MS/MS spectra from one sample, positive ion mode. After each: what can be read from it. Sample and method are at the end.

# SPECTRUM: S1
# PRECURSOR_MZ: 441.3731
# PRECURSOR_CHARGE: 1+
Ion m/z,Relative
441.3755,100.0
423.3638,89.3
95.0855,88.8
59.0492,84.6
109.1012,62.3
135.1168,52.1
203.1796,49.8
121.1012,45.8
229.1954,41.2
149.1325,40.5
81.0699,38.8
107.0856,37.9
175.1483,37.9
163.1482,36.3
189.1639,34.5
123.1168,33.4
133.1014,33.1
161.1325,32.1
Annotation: Mass differences fit H2O to 423.3638. Fragments with one fitting formula: 163.1482 C12H19+, 161.1325 C12H17+, 149.1325 C11H17+, 135.1168 C10H15+, 133.1014 C10H13+, 123.1168 C9H15+, 121.1012 C9H13+, 109.1012 C8H13+, 107.0856 C8H11+, 95.0855 C7H11+, 81.0699 C6H9+, 59.0492 C3H7O+. No confident formula. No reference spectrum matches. Eluted at 4.3 min. CE 30.

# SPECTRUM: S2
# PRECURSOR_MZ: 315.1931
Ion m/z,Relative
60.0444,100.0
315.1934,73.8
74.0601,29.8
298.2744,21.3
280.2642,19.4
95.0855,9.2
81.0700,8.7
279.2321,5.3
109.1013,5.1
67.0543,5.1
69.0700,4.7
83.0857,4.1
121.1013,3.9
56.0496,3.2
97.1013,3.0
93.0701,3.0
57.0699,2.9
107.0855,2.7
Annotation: Ion formula C18H28NaO3+; adduct and structure open. This ion alone may not settle the call. Some main peaks are unassigned, so the spectrum may be mixed. Eluted at 4.4 min. CE 30.

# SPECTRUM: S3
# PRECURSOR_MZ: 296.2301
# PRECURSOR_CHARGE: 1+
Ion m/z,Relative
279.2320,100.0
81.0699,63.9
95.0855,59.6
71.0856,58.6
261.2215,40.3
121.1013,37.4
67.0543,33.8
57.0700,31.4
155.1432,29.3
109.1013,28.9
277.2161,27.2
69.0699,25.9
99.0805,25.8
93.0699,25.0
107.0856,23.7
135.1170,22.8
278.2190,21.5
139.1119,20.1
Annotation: Ion formula C18H31O3+; adduct and structure open. What was isolated is the M+1 isotope of that ion. The spectrum may be mixed. Eluted at 4.3 min. CE 30.

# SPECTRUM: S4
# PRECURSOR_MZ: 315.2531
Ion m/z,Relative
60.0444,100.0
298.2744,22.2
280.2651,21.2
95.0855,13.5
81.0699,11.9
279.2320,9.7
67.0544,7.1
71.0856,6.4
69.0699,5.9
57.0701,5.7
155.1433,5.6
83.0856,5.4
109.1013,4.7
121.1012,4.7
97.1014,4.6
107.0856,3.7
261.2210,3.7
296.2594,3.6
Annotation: Ion formula C18H35O4+; adduct and structure open. This ion alone may not settle the call. Some main peaks are unassigned, so the spectrum may be mixed. Eluted at 4.3 min. CE 30.

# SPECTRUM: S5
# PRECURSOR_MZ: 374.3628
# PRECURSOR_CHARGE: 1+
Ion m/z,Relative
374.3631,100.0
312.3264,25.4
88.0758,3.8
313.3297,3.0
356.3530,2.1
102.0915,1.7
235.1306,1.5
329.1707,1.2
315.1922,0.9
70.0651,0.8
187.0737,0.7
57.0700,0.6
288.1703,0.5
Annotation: Tentatively 2-[hexadecyl-[2-(2-hydroxyethoxy)ethyl]amino]ethanol, CCCCCCCCCCCCCCCCN(CCO)CCOCCO or a related isomer (C22H47NO3, [M+H]+). Eluted at 4.3 min. CE 30.
Fragment ions: m/z 374.3631 C22H48NO3+ precursor; m/z 356.3530 C22H46NO2+; m/z 312.3264 C20H42NO+; m/z 102.0915 C5H12NO+; m/z 88.0758 C4H10NO+
Possible structures for C22H47NO3 [M+H]+ (probability): 2-[hexadecyl-[2-(2-hydroxyethoxy)ethyl]amino]ethanol, CCCCCCCCCCCCCCCCN(CCO)CCOCCO, p=0.60; none of these, p=0.40

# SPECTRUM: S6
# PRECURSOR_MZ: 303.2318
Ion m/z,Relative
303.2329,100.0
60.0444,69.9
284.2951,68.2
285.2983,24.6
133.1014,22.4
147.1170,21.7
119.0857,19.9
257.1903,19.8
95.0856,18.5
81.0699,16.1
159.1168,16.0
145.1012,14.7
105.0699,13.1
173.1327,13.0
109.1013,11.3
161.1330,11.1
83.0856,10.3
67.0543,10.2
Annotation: Tentative composition C20H31O2+. Eluted at 4.2 min. CE 30.
Fragment ions: m/z 303.2329 C20H31O2+ precursor; m/z 257.1903 C18H25O+; m/z 173.1327 C13H17+; m/z 161.1330 C12H17+; m/z 159.1168 C12H15+; m/z 147.1170 C11H15+; m/z 145.1012 C11H13+; m/z 133.1014 C10H13+; m/z 119.0857 C9H11+; m/z 109.1013 C8H13+; m/z 105.0699 C8H9+; m/z 95.0856 C7H11+; m/z 83.0856 C6H11+; m/z 81.0699 C6H9+; m/z 67.0543 C5H7+

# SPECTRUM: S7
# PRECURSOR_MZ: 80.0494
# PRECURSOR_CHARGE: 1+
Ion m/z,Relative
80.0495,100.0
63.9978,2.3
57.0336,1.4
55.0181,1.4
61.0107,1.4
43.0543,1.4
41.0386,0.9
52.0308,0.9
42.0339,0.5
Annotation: Tentative composition C5H6N+. Eluted at 4.2 min. CE 30.

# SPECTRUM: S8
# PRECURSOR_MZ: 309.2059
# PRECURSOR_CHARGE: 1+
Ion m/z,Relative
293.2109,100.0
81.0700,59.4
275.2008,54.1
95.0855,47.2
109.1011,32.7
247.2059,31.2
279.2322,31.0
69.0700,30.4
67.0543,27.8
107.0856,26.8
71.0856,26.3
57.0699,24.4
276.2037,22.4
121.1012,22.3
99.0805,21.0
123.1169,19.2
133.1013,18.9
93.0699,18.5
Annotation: Ion formula C18H29O4+; adduct and structure open. Eluted at 4.3 min. CE 30.
Fragment ions: m/z 247.2059 C17H27O+; m/z 133.1013 C10H13+; m/z 123.1169 C9H15+; m/z 121.1012 C9H13+; m/z 109.1011 C8H13+; m/z 107.0856 C8H11+; m/z 99.0805 C6H11O+; m/z 95.0855 C7H11+; m/z 93.0699 C7H9+; m/z 81.0700 C6H9+; m/z 71.0856 C5H11+; m/z 69.0700 C5H9+; m/z 67.0543 C5H7+; m/z 57.0699 C4H9+

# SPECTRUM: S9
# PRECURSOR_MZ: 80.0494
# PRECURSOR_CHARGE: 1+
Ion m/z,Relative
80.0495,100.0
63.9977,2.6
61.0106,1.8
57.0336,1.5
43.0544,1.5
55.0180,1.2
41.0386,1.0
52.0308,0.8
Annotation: Tentative composition C5H6N+. Eluted at 4.3 min. CE 30.

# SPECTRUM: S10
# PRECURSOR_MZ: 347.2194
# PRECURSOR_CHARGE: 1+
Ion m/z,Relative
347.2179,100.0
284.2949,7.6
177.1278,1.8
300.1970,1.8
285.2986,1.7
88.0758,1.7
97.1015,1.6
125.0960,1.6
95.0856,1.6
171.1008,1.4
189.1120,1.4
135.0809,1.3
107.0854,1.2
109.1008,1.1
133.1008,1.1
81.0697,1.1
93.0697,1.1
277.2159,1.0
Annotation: Fragments with one fitting formula: 135.0809 C9H11O+, 133.1008 C10H13+, 125.0960 C8H13O+, 109.1008 C8H13+, 107.0854 C8H11+, 97.1015 C7H13+, 95.0856 C7H11+, 93.0697 C7H9+, 88.0758 C4H10NO+, 81.0697 C6H9+. No confident formula. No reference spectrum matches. Eluted at 4.3 min. CE 30.

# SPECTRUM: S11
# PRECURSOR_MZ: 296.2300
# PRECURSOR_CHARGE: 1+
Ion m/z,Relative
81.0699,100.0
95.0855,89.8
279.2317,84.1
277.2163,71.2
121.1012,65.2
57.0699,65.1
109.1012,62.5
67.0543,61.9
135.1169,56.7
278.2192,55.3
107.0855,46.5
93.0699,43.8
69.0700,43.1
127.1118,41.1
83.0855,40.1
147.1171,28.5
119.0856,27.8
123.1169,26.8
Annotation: Ion formula C18H31O3+; adduct and structure open. What was isolated is the M+1 isotope of that ion. Eluted at 4.2 min. CE 30.

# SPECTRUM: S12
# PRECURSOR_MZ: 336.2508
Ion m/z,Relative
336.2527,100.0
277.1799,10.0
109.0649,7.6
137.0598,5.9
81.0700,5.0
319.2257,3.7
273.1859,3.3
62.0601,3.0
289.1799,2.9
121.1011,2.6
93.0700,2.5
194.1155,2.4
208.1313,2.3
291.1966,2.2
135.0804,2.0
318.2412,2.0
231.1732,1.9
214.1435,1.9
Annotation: Ion formula C18H35NNaO3+; adduct and structure open. This ion alone may not settle the call. The spectrum may be mixed. Eluted at 4.2 min. CE 30.
Fragment ions: m/z 336.2527 C18H35NNaO3+ precursor; m/z 318.2412 C18H33NNaO2+; m/z 214.1435 C11H20NO3+; m/z 208.1313 C10H19NNaO2+; m/z 194.1155 C9H17NNaO2+; m/z 137.0598 C8H9O2+; m/z 135.0804 C9H11O+; m/z 121.1011 C9H13+; m/z 109.0649 C7H9O+; m/z 93.0700 C7H9+; m/z 81.0700 C6H9+; m/z 62.0601 C2H8NO+

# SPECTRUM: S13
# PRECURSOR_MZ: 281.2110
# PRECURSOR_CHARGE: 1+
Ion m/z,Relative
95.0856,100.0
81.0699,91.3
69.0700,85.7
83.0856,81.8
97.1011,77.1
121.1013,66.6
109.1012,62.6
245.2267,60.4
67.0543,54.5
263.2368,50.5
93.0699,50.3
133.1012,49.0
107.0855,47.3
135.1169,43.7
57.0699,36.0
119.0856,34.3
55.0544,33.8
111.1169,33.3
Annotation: Ion formula C17H29O3+; adduct and structure open. A better scan would help confirm this. Eluted at 4.3 min. CE 30.
Fragment ions: m/z 135.1169 C10H15+; m/z 133.1012 C10H13+; m/z 121.1013 C9H13+; m/z 119.0856 C9H11+; m/z 111.1169 C8H15+; m/z 109.1012 C8H13+; m/z 107.0855 C8H11+; m/z 97.1011 C7H13+; m/z 95.0856 C7H11+; m/z 93.0699 C7H9+; m/z 83.0856 C6H11+; m/z 81.0699 C6H9+; m/z 69.0700 C5H9+; m/z 67.0543 C5H7+; m/z 57.0699 C4H9+; m/z 55.0544 C4H7+

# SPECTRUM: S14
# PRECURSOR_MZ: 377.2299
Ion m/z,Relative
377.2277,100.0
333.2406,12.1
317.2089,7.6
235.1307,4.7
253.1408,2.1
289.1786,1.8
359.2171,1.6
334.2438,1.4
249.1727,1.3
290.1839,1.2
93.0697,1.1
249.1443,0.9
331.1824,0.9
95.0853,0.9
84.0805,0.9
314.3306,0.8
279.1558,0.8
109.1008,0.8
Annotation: Mass differences fit CO2 to 333.2406, C2H4O2 to 317.2089. Fragments with one fitting formula: 109.1008 C8H13+, 95.0853 C7H11+, 93.0697 C7H9+, 84.0805 C5H10N+. Tentative formulas, best first: C20H34NaO5+ (score 0.19, explains 56%). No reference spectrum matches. Eluted at 4.3 min. CE 30.

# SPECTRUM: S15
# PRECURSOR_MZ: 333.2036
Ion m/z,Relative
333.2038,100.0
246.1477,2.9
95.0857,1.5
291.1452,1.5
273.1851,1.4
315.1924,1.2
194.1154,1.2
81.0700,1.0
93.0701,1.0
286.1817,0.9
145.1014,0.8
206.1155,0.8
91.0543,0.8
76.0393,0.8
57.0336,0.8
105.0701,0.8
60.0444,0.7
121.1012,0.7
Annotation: Ion formula C18H30NaO4+; adduct and structure open. This ion alone may not settle the call. Eluted at 4.4 min. CE 30.
Fragment ions: m/z 333.2038 C18H30NaO4+ precursor; m/z 315.1924 C18H28NaO3+; m/z 273.1851 C18H25O2+; m/z 145.1014 C11H13+; m/z 121.1012 C9H13+; m/z 105.0701 C8H9+; m/z 95.0857 C7H11+; m/z 93.0701 C7H9+; m/z 91.0543 C7H7+; m/z 81.0700 C6H9+; m/z 57.0336 C3H5O+

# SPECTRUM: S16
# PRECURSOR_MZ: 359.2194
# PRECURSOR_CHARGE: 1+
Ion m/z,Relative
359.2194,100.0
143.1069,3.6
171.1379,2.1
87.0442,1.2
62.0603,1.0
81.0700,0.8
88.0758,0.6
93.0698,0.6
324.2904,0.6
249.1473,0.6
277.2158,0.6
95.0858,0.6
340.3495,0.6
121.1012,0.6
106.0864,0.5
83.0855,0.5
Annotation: Tentative composition C20H32NaO4+. Eluted at 4.3 min. CE 30.
Fragment ions: m/z 359.2194 C20H32NaO4+ precursor; m/z 277.2158 C18H29O2+; m/z 171.1379 C10H19O2+; m/z 143.1069 C8H15O2+; m/z 121.1012 C9H13+; m/z 95.0858 C7H11+; m/z 93.0698 C7H9+; m/z 87.0442 C4H7O2+; m/z 83.0855 C6H11+; m/z 81.0700 C6H9+

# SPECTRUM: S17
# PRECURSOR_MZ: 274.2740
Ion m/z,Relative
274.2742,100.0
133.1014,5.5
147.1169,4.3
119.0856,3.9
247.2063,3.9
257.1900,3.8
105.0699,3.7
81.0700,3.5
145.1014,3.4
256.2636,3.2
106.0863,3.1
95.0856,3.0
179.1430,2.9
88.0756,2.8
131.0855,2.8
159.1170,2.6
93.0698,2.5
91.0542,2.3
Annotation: Ion formula C16H36NO2+; adduct and structure open. Eluted at 4.3 min. CE 30.

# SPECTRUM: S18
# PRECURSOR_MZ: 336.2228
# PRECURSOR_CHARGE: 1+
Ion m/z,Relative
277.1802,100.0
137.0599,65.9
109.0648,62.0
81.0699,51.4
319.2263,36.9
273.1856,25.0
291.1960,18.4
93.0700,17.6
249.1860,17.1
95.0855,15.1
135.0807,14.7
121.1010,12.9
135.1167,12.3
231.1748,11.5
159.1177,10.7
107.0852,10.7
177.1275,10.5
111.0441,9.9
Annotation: Tentative composition C18H32NaO4+. What was isolated is the M+1 isotope of that ion. Eluted at 4.2 min. CE 30.

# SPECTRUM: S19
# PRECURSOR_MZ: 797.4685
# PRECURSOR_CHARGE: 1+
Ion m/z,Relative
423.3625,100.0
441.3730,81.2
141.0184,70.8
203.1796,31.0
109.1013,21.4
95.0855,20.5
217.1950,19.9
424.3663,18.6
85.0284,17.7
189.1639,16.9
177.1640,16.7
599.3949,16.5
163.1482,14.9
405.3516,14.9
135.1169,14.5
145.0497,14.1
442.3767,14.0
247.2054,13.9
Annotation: Tentatively Soyasaponin III, CC1(C)CC(O)C2(C)CCC3(C)C(=CCC4C5(C)CCC(OC6OC(C(=O)O)C(O)C(O)C6OC6OC(CO)C(O)C(O)C6O)C(C)(CO)C5CCC43C)C2C1 or a related isomer (C42H68O14, [M+H]+). Eluted at 4.3 min. CE 30.
Fragment ions: m/z 599.3949 C36H55O7+; m/z 441.3730 C30H49O2+; m/z 423.3625 C30H47O+; m/z 405.3516 C30H45+; m/z 247.2054 C17H27O+; m/z 217.1950 C16H25+; m/z 203.1796 C15H23+; m/z 189.1639 C14H21+; m/z 177.1640 C13H21+; m/z 163.1482 C12H19+; m/z 145.0497 C6H9O4+; m/z 141.0184 C6H5O4+; m/z 135.1169 C10H15+; m/z 109.1013 C8H13+; m/z 95.0855 C7H11+; m/z 85.0284 C4H5O2+
Possible structures for C42H68O14 [M+H]+ (probability): Soyasaponin III, CC1(C)CC(O)C2(C)CCC3(C)C(=CCC4C5(C)CCC(OC6OC(C(=O)O)C(O)C(O)C6OC6OC(CO)C(O)C(O)C6O)C(C)(CO)C5CCC43C)C2C1, p=0.67; CC1(C)CC2C3=CCC4C5(C)CCC(OC6OC(C(=O)O)C(O)C(O)C6OC6OC(CO)C(O)C(O)C6O)C(C)(CO)C5CCC4(C)C3(C)CCC2(C)CC1O, p=0.07; none of these, p=0.26

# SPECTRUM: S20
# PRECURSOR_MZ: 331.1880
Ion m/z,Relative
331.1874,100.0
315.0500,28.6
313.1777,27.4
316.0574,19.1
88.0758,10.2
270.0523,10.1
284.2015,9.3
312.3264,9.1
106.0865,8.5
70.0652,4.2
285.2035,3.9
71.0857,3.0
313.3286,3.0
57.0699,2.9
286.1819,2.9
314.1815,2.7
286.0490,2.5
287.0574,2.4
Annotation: Mass differences fit H2O to 313.1777. Fragments with one fitting formula: 106.0865 C4H12NO2+, 88.0758 C4H10NO+, 71.0857 C5H11+, 70.0652 C4H8N+, 57.0699 C4H9+. No confident formula. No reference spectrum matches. The spectrum may be mixed. Eluted at 4.4 min. CE 30.

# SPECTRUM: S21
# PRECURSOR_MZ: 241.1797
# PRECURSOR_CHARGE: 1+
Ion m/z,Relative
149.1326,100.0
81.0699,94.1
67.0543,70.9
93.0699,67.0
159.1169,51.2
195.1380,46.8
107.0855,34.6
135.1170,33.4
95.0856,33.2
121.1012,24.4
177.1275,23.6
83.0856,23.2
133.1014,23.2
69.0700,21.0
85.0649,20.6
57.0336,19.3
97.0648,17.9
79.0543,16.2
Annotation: A weak lead: FA 12:2;O ethyl ester, C14H24O3, [M+H]+. Eluted at 4.2 min. CE 30.
Fragment ions: m/z 195.1380 C12H19O2+; m/z 177.1275 C12H17O+; m/z 159.1169 C12H15+; m/z 149.1326 C11H17+; m/z 135.1170 C10H15+; m/z 121.1012 C9H13+; m/z 107.0855 C8H11+; m/z 97.0648 C6H9O+; m/z 95.0856 C7H11+; m/z 93.0699 C7H9+; m/z 85.0649 C5H9O+; m/z 83.0856 C6H11+; m/z 81.0699 C6H9+; m/z 79.0543 C6H7+; m/z 69.0700 C5H9+; m/z 67.0543 C5H7+; m/z 57.0336 C3H5O+

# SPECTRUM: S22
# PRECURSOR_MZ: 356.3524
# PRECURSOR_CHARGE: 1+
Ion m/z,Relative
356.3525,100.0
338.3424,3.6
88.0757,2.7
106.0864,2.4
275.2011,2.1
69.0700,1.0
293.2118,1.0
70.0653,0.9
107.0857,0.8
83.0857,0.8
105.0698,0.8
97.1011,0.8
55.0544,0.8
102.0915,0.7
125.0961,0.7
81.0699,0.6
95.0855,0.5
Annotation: Tentatively n-oleyldiethanolamine, CCCCCCCCC=CCCCCCCCCN(CCO)CCO or a related isomer (C22H45NO2, [M+H]+). Eluted at 4.4 min. CE 30.
Fragment ions: m/z 356.3525 C22H46NO2+ precursor; m/z 338.3424 C22H44NO+; m/z 125.0961 C8H13O+; m/z 107.0857 C8H11+; m/z 106.0864 C4H12NO2+; m/z 105.0698 C8H9+; m/z 102.0915 C5H12NO+; m/z 97.1011 C7H13+; m/z 95.0855 C7H11+; m/z 88.0757 C4H10NO+; m/z 83.0857 C6H11+; m/z 81.0699 C6H9+; m/z 70.0653 C4H8N+; m/z 69.0700 C5H9+; m/z 55.0544 C4H7+
Possible structures for C22H45NO2 [M+H]+ (probability): n-oleyldiethanolamine, CCCCCCCCC=CCCCCCCCCN(CCO)CCO, p=0.68; none of these, p=0.32

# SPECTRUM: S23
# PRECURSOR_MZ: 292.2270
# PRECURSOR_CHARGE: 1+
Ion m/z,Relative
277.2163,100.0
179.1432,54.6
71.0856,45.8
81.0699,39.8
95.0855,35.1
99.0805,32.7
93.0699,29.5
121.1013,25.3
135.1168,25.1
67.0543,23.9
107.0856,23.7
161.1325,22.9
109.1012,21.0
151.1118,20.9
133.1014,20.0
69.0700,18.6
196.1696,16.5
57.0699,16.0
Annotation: Ion formula C18H30NO2+; adduct and structure open. A better scan would help confirm this. Eluted at 4.3 min. CE 30.
Fragment ions: m/z 196.1696 C12H22NO+; m/z 179.1432 C12H19O+; m/z 161.1325 C12H17+; m/z 151.1118 C10H15O+; m/z 135.1168 C10H15+; m/z 133.1014 C10H13+; m/z 121.1013 C9H13+; m/z 109.1012 C8H13+; m/z 107.0856 C8H11+; m/z 99.0805 C6H11O+; m/z 95.0855 C7H11+; m/z 93.0699 C7H9+; m/z 81.0699 C6H9+; m/z 71.0856 C5H11+; m/z 69.0700 C5H9+; m/z 67.0543 C5H7+; m/z 57.0699 C4H9+

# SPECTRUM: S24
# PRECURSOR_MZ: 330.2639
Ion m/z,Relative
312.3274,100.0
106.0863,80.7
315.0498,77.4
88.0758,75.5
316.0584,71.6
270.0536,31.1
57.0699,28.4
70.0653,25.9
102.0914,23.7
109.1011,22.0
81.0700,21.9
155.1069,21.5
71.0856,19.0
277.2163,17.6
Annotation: Tentative composition C18H36NO4+. The spectrum may be mixed. Eluted at 4.3 min. CE 30.
Fragment ions: m/z 277.2163 C18H29O2+; m/z 155.1069 C9H15O2+; m/z 109.1011 C8H13+; m/z 81.0700 C6H9+; m/z 71.0856 C5H11+; m/z 57.0699 C4H9+

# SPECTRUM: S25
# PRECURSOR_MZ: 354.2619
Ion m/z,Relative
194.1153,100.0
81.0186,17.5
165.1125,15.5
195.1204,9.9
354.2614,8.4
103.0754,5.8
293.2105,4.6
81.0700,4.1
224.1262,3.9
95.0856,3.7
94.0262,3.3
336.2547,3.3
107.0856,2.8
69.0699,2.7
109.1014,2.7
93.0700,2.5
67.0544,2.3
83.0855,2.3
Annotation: Fragments with one fitting formula: 165.1125 C7H17O4+, 103.0754 C5H11O2+. Tentative formulas, best first: C18H37NNaO4+ (score 0.19, explains 80%). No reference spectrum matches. Eluted at 4.4 min. CE 30.

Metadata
Sample origin: Medicago sativa (alfalfa silage)
Mass spectrometer: Thermo Orbitrap Exploris 120
This injection: method: positive mode; material: alfalfa silage; treatment: no inoculation (water spray control); sample source: CK Silage; factor: No inoculation
Project: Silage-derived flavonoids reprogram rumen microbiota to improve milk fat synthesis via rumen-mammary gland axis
